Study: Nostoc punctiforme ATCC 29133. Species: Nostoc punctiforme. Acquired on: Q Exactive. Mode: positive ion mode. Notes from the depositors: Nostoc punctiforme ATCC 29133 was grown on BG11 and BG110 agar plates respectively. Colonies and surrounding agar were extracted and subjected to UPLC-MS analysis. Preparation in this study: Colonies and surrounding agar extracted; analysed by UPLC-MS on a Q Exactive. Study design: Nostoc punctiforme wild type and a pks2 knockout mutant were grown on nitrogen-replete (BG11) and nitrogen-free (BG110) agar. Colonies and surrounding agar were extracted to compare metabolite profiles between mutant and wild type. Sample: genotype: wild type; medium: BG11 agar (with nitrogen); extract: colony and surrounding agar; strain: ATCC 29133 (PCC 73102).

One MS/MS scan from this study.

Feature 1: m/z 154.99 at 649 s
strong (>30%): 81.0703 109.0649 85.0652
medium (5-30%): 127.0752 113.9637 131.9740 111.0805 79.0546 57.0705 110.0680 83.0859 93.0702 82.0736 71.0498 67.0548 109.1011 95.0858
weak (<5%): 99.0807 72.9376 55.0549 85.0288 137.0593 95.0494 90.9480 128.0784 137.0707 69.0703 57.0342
Probably not a sample metabolite as such: iron adduct ion, FeC4H7N2O+. This scan alone may not settle the call.
